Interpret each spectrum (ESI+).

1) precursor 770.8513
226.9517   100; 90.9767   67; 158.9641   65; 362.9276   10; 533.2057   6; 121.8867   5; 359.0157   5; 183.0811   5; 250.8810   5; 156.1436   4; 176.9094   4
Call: Probably not a sample metabolite as such: salt cluster ion, C11H11O22Na12+. This scan alone may not settle the call. Estimated probability 0.83. RT = 8.3 min

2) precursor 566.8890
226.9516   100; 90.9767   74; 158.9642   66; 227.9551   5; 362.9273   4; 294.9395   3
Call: Reads as inorganic or metal-containing ion. Estimated probability 0.80. RT = 8.3 min

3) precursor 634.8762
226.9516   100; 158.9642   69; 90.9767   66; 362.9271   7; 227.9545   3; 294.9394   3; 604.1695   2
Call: Reads as inorganic or metal-containing ion. Estimated probability 0.80. RT = 8.3 min

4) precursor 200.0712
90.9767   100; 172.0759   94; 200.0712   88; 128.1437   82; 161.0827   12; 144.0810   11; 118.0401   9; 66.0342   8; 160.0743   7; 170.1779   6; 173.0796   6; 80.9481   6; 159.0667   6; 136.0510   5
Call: Losses from the precursor: CO to 172.0759. By mass alone: 159.0667 C8H7N4+, 144.0810 C10H10N+, 66.0342 C4H4N+. RT = 8.3 min

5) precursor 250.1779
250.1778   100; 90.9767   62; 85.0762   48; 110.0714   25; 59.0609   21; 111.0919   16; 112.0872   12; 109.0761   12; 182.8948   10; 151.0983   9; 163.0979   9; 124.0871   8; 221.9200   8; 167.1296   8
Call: Ion formula probably C13H25NNaO2+. This ion alone may not settle the call. Some main peaks are unassigned, so the spectrum may be mixed. RT = 8.3 min

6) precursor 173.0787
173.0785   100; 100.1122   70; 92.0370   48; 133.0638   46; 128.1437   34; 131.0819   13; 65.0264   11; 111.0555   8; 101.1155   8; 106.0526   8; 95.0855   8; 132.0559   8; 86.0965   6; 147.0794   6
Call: Ion formula probably C6H14NaO4+. This ion alone may not settle the call. Some main peaks are unassigned, so the spectrum may be mixed. RT = 8.3 min

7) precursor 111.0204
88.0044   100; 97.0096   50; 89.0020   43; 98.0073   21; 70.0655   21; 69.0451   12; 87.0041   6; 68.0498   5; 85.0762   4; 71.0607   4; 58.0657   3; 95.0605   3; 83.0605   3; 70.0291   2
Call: No annotation. RT = 8.3 min

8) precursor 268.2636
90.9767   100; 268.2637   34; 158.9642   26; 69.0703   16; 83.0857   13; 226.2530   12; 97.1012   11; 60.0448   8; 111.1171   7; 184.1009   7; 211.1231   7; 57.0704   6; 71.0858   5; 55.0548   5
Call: Ion formula probably C17H34NO+. Some main peaks are unassigned, so the spectrum may be mixed. RT = 8.2 min

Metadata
Source: Mus musculus
Acquired on: Q Exactive
Treatment: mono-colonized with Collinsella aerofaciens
Material: feces
Study: Mono-Colonized GF Reporter Mice
Tags: Germ-free, Mouse
